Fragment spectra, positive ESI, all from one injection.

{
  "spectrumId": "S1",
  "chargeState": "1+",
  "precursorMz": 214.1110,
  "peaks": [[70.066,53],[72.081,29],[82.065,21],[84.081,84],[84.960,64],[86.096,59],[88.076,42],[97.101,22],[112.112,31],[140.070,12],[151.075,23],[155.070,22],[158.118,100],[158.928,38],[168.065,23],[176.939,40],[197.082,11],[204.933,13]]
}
Fragments with one fitting formula: 112.112 C7H14N+, 97.101 C7H13+, 86.096 C5H12N+, 84.081 C5H10N+, 82.065 C5H8N+, 72.081 C4H10N+, 70.066 C4H8N+. Possible markers: 86.096 (leucine or isoleucine immonium), 84.081 (lysine or pipecolate immonium), 70.066 (proline immonium). Retention time: 61 s.

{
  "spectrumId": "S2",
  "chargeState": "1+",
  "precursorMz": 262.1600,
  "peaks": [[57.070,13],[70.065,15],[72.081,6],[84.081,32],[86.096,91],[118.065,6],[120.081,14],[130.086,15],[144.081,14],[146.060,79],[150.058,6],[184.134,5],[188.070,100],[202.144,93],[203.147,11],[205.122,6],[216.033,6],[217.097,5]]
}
Fragments with one fitting formula: 144.081 C10H10N+, 118.065 C8H8N+, 86.096 C5H12N+, 84.081 C5H10N+, 72.081 C4H10N+, 70.065 C4H8N+, 57.070 C4H9+. Possible markers: 86.096 (leucine or isoleucine immonium), 84.081 (lysine or pipecolate immonium). Retention time: 70 s.

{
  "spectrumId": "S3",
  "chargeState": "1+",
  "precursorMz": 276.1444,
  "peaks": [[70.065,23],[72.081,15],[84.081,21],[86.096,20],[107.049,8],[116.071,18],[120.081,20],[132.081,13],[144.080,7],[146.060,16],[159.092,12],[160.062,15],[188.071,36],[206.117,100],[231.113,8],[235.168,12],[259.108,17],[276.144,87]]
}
Tentative composition C12H22NO6+. The call may need more than this one scan. Retention time: 78 s.
Fragment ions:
- m/z 70.065 C4H8N+
- m/z 72.081 C4H10N+
- m/z 84.081 C5H10N+ (C7H12O6 lost)
- m/z 86.096 C5H12N+ (C7H10O6 lost)
- m/z 107.049 C7H7O+ (C5H15NO5 lost)
- m/z 116.071 C5H10NO2+ (C7H12O4 lost)
- m/z 120.081 C8H10N+ (C4H12O6 lost)
- m/z 132.081 C9H10N+ (C3H12O6 lost)
- m/z 144.080 C10H10N+ (C2H12O6 lost)
- m/z 146.060 C9H8NO+ (C3H14O5 lost)
- m/z 188.071 C11H10NO2+ (CH12O4 lost)
- m/z 276.144 precursor

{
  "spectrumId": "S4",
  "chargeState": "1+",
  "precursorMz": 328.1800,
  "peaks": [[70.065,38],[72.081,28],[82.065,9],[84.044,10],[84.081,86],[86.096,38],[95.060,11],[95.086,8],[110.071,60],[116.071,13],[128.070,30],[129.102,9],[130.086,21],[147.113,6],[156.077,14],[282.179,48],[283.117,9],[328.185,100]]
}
Fragments with one fitting formula: 147.113 C6H15N2O2+, 116.071 C5H10NO2+, 95.086 C7H11+, 95.060 C5H7N2+, 86.096 C5H12N+, 84.081 C5H10N+, 84.044 C4H6NO+, 82.065 C5H8N+, 72.081 C4H10N+, 70.065 C4H8N+. Possible markers: 86.096 (leucine or isoleucine immonium), 84.081 (lysine or pipecolate immonium), 70.065 (proline immonium). Retention time: 84 s.

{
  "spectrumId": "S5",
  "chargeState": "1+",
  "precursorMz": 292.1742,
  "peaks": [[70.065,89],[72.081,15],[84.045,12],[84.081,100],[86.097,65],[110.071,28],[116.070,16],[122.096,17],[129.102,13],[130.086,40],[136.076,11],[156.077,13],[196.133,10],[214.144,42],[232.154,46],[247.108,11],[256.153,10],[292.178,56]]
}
Ranked ion formulas (unconfirmed): C13H26NO6+ 0.29. Precursor loses C2H4O2 to 232.154. Fragments with one fitting formula: 122.096 C8H12N+, 116.070 C5H10NO2+, 86.097 C5H12N+, 84.081 C5H10N+, 84.045 C4H6NO+, 72.081 C4H10N+, 70.065 C4H8N+. Possible markers: 86.097 (leucine or isoleucine immonium), 84.081 (lysine or pipecolate immonium), 70.065 (proline immonium). Retention time: 84 s.

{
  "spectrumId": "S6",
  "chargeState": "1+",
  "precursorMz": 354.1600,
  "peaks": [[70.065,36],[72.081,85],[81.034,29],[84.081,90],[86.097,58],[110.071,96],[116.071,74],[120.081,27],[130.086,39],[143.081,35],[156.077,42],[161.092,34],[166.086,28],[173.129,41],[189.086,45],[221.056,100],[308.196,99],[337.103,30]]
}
Fragments with one fitting formula: 120.081 C8H10N+, 116.071 C5H10NO2+, 86.097 C5H12N+, 84.081 C5H10N+, 72.081 C4H10N+, 70.065 C4H8N+. Possible markers: 120.081 (phenylalanine immonium), 86.097 (leucine or isoleucine immonium), 84.081 (lysine or pipecolate immonium). Retention time: 85 s.

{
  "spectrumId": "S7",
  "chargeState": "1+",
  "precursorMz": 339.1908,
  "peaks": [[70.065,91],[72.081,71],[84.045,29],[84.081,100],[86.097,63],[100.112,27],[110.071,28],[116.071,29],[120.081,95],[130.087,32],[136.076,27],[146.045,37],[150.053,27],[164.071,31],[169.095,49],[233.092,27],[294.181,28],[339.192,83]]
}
Ion C17H27N2O5+, likely [M+H]+ of C17H26N2O5; structure open. Retention time: 87 s.
Fragment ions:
- m/z 70.065 C4H8N+
- m/z 72.081 C4H10N+
- m/z 84.045 C4H6NO+
- m/z 84.081 C5H10N+
- m/z 86.097 C5H12N+
- m/z 100.112 C6H14N+
- m/z 116.071 C5H10NO2+
- m/z 120.081 C8H10N+
- m/z 130.087 C6H12NO2+
- m/z 136.076 C8H10NO+
- m/z 146.045 C5H8NO4+ (C12H19NO lost)
- m/z 164.071 C9H10NO2+ (C8H17NO3 lost)
- m/z 339.192 precursor

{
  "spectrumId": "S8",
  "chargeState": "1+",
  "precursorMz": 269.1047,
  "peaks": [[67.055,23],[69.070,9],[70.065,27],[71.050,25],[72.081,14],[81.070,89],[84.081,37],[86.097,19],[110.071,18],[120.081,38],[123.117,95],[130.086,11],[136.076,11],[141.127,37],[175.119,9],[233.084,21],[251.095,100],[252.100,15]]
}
Ranked ion formulas (unconfirmed): C13H18ClN2O2+ 0.66; C12H18N2O3P+ 0.10. Top candidate: [M+H]+ of C13H17ClN2O2. Assuming C13H18ClN2O2+: fragment formulas: 251.095 C13H16ClN2O+, 233.084 C13H14ClN2+, 141.127 C9H17O+, 136.076 C8H10NO+, 130.086 C6H12NO2+, 123.117 C9H15+, 120.081 C8H10N+, 86.097 C5H12N+, 84.081 C5H10N+, 81.070 C6H9+, 72.081 C4H10N+, 71.050 C4H7O+, 70.065 C4H8N+, 69.070 C5H9+, 67.055 C5H7+. Precursor loses H2O to 251.095, 2 H2O to 233.084. Retention time: 92 s.

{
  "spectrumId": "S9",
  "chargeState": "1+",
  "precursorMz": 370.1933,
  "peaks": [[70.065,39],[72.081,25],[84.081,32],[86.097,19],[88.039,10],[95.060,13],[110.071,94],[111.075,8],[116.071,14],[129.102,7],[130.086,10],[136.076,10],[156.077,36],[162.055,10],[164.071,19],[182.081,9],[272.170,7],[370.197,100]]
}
Fragments with one fitting formula: 116.071 C5H10NO2+, 95.060 C5H7N2+, 88.039 C3H6NO2+, 86.097 C5H12N+, 84.081 C5H10N+, 72.081 C4H10N+, 70.065 C4H8N+. Possible markers: 86.097 (leucine or isoleucine immonium), 84.081 (lysine or pipecolate immonium), 70.065 (proline immonium). Retention time: 92 s.

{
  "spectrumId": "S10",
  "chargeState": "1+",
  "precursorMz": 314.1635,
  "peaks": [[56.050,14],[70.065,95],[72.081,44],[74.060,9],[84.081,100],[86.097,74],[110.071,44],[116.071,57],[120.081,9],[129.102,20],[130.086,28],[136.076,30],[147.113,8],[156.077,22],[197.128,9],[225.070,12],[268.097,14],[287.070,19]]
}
Fragments with one fitting formula: 120.081 C8H10N+, 116.071 C5H10NO2+, 86.097 C5H12N+, 84.081 C5H10N+, 74.060 C3H8NO+, 72.081 C4H10N+, 70.065 C4H8N+, 56.050 C3H6N+. Possible markers: 86.097 (leucine or isoleucine immonium), 84.081 (lysine or pipecolate immonium), 70.065 (proline immonium). Retention time: 93 s.

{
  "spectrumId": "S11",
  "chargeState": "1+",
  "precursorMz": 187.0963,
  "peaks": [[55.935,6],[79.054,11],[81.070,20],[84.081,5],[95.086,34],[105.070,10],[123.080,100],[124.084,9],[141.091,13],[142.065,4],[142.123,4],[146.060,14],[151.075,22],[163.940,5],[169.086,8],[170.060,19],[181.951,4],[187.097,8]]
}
Ion C9H15O4+, likely [M+H]+ of C9H14O4; structure open. Retention time: 99 s.
Fragment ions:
- m/z 79.054 C6H7+ (C3H8O4 lost)
- m/z 81.070 C6H9+ (C3H6O4 lost)
- m/z 95.086 C7H11+ (C2H4O4 lost)
- m/z 105.070 C8H9+ (CH6O4 lost)
- m/z 123.080 C8H11O+ (CH2O2 + H2O lost)
- m/z 141.091 C8H13O2+ (CH2O2 lost)
- m/z 151.075 C9H11O2+ (2 H2O lost)
- m/z 169.086 C9H13O3+ (H2O lost)
- m/z 187.097 precursor

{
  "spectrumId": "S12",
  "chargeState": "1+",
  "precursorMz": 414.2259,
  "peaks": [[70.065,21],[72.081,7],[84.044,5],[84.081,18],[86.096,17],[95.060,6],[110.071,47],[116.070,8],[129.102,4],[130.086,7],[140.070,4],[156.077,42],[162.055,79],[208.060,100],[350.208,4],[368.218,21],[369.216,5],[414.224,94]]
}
Ranked ion formulas (unconfirmed): C19H32N3O7+ 0.33. Fragments with one fitting formula: 116.070 C5H10NO2+, 95.060 C5H7N2+, 86.096 C5H12N+, 84.081 C5H10N+, 72.081 C4H10N+, 70.065 C4H8N+. Possible markers: 86.096 (leucine or isoleucine immonium), 84.081 (lysine or pipecolate immonium), 70.065 (proline immonium). Retention time: 99 s.

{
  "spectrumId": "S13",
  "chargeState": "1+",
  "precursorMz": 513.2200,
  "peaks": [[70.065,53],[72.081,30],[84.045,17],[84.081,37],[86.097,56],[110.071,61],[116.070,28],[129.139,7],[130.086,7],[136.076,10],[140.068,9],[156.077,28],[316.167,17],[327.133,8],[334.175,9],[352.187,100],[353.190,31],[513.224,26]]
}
Fragments with one fitting formula: 129.139 C7H17N2+, 116.070 C5H10NO2+, 86.097 C5H12N+, 84.081 C5H10N+, 84.045 C4H6NO+, 72.081 C4H10N+, 70.065 C4H8N+. Possible markers: 86.097 (leucine or isoleucine immonium), 84.081 (lysine or pipecolate immonium), 84.045 (glutamate or glutamine fragment). Retention time: 116 s.

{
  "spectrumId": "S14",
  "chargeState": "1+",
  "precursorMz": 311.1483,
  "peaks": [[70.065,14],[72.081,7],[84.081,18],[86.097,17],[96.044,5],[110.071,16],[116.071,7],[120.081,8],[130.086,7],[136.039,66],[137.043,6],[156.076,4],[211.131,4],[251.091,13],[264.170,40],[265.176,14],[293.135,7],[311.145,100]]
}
Fragments with one fitting formula: 120.081 C8H10N+, 116.071 C5H10NO2+, 86.097 C5H12N+, 84.081 C5H10N+, 72.081 C4H10N+, 70.065 C4H8N+. Possible markers: 86.097 (leucine or isoleucine immonium), 84.081 (lysine or pipecolate immonium), 70.065 (proline immonium). Retention time: 122 s.

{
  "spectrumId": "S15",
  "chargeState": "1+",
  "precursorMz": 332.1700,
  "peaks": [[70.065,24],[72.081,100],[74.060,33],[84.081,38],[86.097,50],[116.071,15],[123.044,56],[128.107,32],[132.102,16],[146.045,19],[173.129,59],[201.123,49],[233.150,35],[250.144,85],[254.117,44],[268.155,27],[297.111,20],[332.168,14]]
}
Precursor loses CH2O2 + H2O to 268.155. Fragments with one fitting formula: 116.071 C5H10NO2+, 86.097 C5H12N+, 84.081 C5H10N+, 74.060 C3H8NO+, 72.081 C4H10N+, 70.065 C4H8N+. Possible markers: 86.097 (leucine or isoleucine immonium), 84.081 (lysine or pipecolate immonium), 70.065 (proline immonium). Retention time: 123 s.

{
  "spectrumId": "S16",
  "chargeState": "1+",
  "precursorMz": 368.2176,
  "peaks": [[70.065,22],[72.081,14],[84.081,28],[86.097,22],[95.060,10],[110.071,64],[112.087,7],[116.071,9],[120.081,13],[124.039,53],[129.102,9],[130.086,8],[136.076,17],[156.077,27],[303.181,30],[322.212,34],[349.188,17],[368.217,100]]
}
Ranked ion formulas (unconfirmed): C18H30N3O5+ 0.77. Top candidate: [M+H]+ of C18H29N3O5. Assuming C18H30N3O5+: fragments: 322.212 C17H28N3O3+, 156.077 C6H10N3O2+, 136.076 C8H10NO+, 130.086 C6H12NO2+, 129.102 C6H13N2O+, 124.039 C6H6NO2+, 120.081 C8H10N+, 116.071 C5H10NO2+, 112.087 C5H10N3+, 110.071 C5H8N3+, 95.060 C5H7N2+, 86.097 C5H12N+, 84.081 C5H10N+, 72.081 C4H10N+, 70.065 C4H8N+. Precursor loses CH2O2 to 322.212. Retention time: 130 s.

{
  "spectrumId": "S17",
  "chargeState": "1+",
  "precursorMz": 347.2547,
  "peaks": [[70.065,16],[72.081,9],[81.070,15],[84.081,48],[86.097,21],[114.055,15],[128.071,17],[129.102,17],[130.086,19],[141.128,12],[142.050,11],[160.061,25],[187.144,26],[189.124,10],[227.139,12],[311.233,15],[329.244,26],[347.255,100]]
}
Ranked ion formulas (unconfirmed): C17H35N2O5+ 0.90. Top candidate: [M+H]+ of C17H34N2O5. Assuming C17H35N2O5+: fragment formulas: 329.244 C17H33N2O4+, 311.233 C17H31N2O3+, 189.124 C8H17N2O3+, 187.144 C9H19N2O2+, 160.061 C6H10NO4+, 142.050 C6H8NO3+, 141.128 C9H17O+, 130.086 C6H12NO2+, 129.102 C6H13N2O+, 128.071 C6H10NO2+, 114.055 C5H8NO2+, 86.097 C5H12N+, 84.081 C5H10N+, 81.070 C6H9+, 72.081 C4H10N+, 70.065 C4H8N+. Precursor loses H2O to 329.244, 2 H2O to 311.233. Retention time: 135 s.

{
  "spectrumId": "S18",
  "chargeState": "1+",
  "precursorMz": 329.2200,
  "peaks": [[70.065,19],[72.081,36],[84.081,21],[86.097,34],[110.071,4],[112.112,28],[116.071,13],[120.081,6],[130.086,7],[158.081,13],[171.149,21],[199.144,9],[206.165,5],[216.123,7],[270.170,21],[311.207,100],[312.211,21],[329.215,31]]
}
Ranked ion formulas (unconfirmed): C15H29N4O4+ 0.34. Fragments with one fitting formula: 120.081 C8H10N+, 116.071 C5H10NO2+, 112.112 C7H14N+, 86.097 C5H12N+, 84.081 C5H10N+, 72.081 C4H10N+, 70.065 C4H8N+. Possible markers: 86.097 (leucine or isoleucine immonium), 84.081 (lysine or pipecolate immonium), 70.065 (proline immonium). Retention time: 135 s.

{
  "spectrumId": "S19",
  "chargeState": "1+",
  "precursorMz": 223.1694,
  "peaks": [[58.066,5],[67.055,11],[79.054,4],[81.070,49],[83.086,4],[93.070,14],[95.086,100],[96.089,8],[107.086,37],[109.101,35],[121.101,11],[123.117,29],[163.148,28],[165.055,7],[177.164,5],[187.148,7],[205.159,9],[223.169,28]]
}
Ion C14H23O2+, likely [M+H]+ of C14H22O2; structure open. Retention time: 136 s.
Fragment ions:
- m/z 67.055 C5H7+ (C9H16O2 lost)
- m/z 79.054 C6H7+ (C8H16O2 lost)
- m/z 81.070 C6H9+ (C8H14O2 lost)
- m/z 83.086 C6H11+ (C8H12O2 lost)
- m/z 93.070 C7H9+ (C7H14O2 lost)
- m/z 95.086 C7H11+ (C7H12O2 lost)
- m/z 107.086 C8H11+ (C6H12O2 lost)
- m/z 109.101 C8H13+ (C6H10O2 lost)
- m/z 123.117 C9H15+ (C5H8O2 lost)
- m/z 163.148 C12H19+ (C2H4O2 lost)
- m/z 177.164 C13H21+ (CH2O2 lost)
- m/z 187.148 C14H19+ (2 H2O lost)
- m/z 205.159 C14H21O+ (H2O lost)
- m/z 223.169 precursor

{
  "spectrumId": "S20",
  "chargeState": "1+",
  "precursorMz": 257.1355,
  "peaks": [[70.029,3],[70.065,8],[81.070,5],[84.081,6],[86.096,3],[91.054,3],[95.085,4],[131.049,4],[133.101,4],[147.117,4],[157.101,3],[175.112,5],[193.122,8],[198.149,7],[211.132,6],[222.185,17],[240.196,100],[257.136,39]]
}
Fragments with one fitting formula: 84.081 C5H10N+, 81.070 C6H9+. Retention time: 137 s.

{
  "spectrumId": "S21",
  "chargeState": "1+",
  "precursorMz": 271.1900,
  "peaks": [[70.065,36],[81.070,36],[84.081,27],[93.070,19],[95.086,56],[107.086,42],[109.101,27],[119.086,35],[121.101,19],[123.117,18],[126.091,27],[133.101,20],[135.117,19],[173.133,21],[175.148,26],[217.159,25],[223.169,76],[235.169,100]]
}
Precursor loses 2 H2O to 235.169, 3 H2O to 217.159. Fragments with one fitting formula: 135.117 C10H15+, 123.117 C9H15+, 109.101 C8H13+, 107.086 C8H11+, 95.086 C7H11+, 93.070 C7H9+, 84.081 C5H10N+, 81.070 C6H9+, 70.065 C4H8N+. Possible markers: 84.081 (lysine or pipecolate immonium), 70.065 (proline immonium). Retention time: 137 s.

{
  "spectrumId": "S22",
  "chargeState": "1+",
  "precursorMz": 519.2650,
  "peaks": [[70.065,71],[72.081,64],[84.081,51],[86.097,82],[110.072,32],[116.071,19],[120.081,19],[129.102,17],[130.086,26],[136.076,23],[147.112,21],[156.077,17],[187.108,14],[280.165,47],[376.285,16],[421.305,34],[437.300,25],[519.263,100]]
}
Fragments with one fitting formula: 147.112 C6H15N2O2+, 120.081 C8H10N+, 116.071 C5H10NO2+, 86.097 C5H12N+, 84.081 C5H10N+, 72.081 C4H10N+, 70.065 C4H8N+. Possible markers: 120.081 (phenylalanine immonium), 86.097 (leucine or isoleucine immonium), 84.081 (lysine or pipecolate immonium). Retention time: 138 s.

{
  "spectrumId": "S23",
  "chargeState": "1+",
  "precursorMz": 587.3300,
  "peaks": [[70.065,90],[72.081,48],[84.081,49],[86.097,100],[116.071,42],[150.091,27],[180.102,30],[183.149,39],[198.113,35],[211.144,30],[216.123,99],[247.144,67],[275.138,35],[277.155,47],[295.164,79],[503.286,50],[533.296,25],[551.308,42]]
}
Tentative composition C27H47N4O10+. This ion alone may not settle the call. Retention time: 141 s.
Fragment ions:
- m/z 70.065 C4H8N+
- m/z 72.081 C4H10N+
- m/z 84.081 C5H10N+
- m/z 86.097 C5H12N+
- m/z 116.071 C5H10NO2+
- m/z 150.091 C9H12NO+
- m/z 180.102 C10H14NO2+
- m/z 183.149 C10H19N2O+
- m/z 198.113 C10H16NO3+
- m/z 211.144 C11H19N2O2+
- m/z 216.123 C10H18NO4+
- m/z 247.144 C14H19N2O2+
- m/z 275.138 C15H19N2O3+
- m/z 277.155 C15H21N2O3+
- m/z 295.164 C15H23N2O4+
- m/z 533.296 C27H41N4O7+ (3 H2O lost)
- m/z 551.308 C27H43N4O8+ (2 H2O lost)

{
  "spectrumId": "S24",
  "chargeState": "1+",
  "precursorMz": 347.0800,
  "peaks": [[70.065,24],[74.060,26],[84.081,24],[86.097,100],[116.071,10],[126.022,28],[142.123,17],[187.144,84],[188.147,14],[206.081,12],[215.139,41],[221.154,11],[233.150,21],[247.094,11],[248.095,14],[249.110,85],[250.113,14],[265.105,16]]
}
Fragments with one fitting formula: 116.071 C5H10NO2+, 86.097 C5H12N+, 84.081 C5H10N+, 74.060 C3H8NO+, 70.065 C4H8N+. Possible markers: 86.097 (leucine or isoleucine immonium), 84.081 (lysine or pipecolate immonium), 70.065 (proline immonium). Retention time: 141 s.

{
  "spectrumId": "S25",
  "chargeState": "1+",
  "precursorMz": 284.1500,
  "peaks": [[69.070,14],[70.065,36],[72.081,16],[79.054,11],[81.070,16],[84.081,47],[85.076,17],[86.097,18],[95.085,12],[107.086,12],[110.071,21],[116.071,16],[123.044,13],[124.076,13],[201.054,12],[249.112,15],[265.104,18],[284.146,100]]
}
Ranked ion formulas (unconfirmed): C15H18N5O+ 0.20. Precursor loses H2O + NH3 to 249.112, C8H13NO5 to 81.070. Fragments with one fitting formula: 116.071 C5H10NO2+, 107.086 C8H11+, 95.085 C7H11+, 86.097 C5H12N+, 85.076 C4H9N2+, 84.081 C5H10N+, 81.070 C6H9+, 79.054 C6H7+, 72.081 C4H10N+, 70.065 C4H8N+, 69.070 C5H9+. Possible markers: 86.097 (leucine or isoleucine immonium), 84.081 (lysine or pipecolate immonium), 70.065 (proline immonium). Retention time: 142 s.

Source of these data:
Sample origin: Mus musculus
Mass spectrometer: Q Exactive
Preparation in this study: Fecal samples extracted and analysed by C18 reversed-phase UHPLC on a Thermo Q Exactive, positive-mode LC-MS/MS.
Run details: method: C18 RP UHPLC, Q Exactive, positive mode; material: feces; medium: regular chow diet; treatment: control (no sleep disruption); strain: C57BL/6N; latitude and longitude as deposited: 42.06 N, 87.67 W; time: before sleep disruption
Data set: ONR MouseStudy
Accession: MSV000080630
